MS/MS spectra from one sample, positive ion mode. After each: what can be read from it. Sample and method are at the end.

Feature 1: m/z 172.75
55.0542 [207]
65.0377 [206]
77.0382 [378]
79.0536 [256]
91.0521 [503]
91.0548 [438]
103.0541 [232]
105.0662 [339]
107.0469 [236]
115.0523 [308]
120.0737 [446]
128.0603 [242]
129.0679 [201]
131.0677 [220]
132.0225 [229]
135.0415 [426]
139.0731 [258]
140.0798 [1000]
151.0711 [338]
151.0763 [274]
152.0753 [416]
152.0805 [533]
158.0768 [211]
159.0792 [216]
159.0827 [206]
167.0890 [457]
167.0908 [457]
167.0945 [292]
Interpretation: No confident formula. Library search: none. Retention 817 s.

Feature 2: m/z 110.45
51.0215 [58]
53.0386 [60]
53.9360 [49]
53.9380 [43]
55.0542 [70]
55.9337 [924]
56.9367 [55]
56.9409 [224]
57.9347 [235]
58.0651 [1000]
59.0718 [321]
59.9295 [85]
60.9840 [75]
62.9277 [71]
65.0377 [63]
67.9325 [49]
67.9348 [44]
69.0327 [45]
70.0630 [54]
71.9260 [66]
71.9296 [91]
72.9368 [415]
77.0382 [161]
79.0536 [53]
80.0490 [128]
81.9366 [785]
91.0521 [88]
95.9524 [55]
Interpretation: No confident formula. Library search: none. Retention 817 s.

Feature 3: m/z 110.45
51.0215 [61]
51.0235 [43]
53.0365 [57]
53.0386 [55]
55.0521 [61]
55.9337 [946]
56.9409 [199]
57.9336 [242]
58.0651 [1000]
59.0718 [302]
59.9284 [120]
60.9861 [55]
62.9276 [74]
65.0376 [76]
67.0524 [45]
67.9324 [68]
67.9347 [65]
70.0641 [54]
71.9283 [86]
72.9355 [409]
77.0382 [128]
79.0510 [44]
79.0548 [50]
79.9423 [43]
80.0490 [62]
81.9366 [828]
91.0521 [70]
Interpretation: No confident formula. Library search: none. Retention 818 s.

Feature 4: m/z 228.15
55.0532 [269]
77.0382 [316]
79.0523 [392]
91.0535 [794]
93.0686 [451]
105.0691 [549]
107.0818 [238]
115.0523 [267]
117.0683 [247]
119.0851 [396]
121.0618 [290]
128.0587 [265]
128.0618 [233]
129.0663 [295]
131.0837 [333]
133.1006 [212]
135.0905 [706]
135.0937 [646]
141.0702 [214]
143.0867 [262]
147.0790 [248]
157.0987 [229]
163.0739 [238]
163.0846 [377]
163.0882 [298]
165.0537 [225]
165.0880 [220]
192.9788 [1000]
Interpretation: By mass alone: 141.0702 C11H9+, 107.0818 C3H11N2O2+, 77.0382 C6H5+. No confident formula. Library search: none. Retention 817 s.

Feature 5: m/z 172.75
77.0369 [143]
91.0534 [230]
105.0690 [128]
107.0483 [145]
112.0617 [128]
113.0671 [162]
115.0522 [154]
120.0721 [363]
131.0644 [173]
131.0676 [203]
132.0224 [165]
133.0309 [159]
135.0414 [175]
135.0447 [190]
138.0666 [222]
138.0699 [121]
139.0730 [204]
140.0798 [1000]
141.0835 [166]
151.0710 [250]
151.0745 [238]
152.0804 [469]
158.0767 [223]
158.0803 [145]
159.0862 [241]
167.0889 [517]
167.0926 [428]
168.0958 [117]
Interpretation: No confident formula. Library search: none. Retention 818 s.

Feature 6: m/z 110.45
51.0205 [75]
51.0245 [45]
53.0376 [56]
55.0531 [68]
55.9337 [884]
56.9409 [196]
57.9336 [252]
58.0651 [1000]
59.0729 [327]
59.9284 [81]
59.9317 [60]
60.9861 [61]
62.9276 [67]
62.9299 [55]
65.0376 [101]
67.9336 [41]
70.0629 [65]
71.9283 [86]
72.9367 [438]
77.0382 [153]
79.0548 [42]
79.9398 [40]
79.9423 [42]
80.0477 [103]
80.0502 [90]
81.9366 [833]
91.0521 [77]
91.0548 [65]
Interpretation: No confident formula. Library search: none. Retention 819 s.

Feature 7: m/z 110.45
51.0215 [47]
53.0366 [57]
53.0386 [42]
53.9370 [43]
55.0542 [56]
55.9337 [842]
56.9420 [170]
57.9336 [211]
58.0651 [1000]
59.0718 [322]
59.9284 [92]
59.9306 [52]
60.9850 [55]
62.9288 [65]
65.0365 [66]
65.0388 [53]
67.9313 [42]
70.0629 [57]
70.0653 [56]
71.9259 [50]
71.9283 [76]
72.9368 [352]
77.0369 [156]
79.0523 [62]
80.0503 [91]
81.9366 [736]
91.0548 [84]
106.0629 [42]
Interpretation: No confident formula. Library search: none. Retention 819 s.

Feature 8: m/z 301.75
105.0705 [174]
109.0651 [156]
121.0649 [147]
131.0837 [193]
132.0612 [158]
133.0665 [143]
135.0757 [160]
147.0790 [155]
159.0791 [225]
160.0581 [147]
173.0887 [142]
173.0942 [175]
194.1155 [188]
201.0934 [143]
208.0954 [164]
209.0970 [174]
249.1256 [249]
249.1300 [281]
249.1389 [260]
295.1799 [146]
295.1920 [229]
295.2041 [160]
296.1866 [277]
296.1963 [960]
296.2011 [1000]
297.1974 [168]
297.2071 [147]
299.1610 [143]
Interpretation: No confident formula. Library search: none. Retention 820 s.

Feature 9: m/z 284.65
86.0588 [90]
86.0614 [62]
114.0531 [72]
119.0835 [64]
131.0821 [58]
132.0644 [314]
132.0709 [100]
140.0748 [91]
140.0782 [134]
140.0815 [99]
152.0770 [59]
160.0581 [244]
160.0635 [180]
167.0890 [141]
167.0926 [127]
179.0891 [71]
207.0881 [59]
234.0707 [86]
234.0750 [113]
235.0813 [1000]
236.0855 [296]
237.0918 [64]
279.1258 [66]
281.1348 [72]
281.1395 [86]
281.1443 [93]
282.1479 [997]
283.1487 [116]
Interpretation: No confident formula. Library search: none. Retention 817 s.

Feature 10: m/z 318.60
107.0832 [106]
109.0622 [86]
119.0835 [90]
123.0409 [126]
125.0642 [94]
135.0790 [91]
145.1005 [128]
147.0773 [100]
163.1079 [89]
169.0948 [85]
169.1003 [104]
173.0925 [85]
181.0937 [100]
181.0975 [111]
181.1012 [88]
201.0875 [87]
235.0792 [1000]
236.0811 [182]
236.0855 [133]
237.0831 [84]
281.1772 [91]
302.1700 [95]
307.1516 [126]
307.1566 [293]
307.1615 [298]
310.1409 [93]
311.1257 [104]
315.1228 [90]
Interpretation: No confident formula. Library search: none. Retention 818 s.

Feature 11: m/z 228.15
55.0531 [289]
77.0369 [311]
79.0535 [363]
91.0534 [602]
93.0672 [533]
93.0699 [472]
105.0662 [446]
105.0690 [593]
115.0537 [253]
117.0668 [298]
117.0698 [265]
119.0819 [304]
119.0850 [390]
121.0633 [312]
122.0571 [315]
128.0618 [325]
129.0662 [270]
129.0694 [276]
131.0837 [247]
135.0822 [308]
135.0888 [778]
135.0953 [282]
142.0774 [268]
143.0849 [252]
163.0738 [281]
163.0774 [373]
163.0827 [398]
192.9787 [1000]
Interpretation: By mass alone: 117.0698 C9H9+, 93.0699 C7H9+. No confident formula. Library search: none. Retention 818 s.

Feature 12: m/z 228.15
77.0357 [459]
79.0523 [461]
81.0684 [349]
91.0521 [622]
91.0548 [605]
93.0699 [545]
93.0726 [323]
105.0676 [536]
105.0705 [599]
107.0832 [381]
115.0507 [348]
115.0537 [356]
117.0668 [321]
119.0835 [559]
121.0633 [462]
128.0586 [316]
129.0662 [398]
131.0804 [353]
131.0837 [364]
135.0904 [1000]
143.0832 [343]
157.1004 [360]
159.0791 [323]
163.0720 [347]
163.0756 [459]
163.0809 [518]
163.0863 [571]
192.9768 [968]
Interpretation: By mass alone: 93.0699 C7H9+. No confident formula. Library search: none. Retention 819 s.

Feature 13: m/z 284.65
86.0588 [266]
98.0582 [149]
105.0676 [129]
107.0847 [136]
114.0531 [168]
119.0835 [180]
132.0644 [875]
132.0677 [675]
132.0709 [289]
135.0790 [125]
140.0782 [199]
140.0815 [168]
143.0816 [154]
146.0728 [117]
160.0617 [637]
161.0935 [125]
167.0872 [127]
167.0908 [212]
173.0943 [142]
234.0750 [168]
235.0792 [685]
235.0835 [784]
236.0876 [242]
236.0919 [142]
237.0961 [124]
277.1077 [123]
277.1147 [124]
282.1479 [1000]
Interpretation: No confident formula. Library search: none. Retention 817 s.

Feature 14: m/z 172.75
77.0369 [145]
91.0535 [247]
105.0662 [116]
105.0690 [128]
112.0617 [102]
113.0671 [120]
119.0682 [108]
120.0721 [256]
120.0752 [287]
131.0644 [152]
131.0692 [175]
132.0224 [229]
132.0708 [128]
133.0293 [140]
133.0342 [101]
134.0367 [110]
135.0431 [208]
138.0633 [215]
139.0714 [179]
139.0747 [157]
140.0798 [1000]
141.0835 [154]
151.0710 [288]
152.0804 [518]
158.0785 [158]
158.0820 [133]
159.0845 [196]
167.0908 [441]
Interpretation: No confident formula. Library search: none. Retention 819 s.

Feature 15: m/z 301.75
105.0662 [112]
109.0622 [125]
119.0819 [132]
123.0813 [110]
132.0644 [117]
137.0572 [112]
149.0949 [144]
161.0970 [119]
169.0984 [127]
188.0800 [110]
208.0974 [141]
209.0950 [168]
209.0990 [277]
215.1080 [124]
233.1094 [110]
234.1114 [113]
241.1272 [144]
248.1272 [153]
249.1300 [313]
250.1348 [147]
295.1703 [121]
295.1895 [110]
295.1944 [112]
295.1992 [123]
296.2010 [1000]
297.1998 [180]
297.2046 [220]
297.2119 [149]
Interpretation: No confident formula. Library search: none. Retention 819 s.

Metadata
Source given for the study: Water
Method: in-house method, reversed-phase LC-HRMS
Material: drinking water passive sampler extract
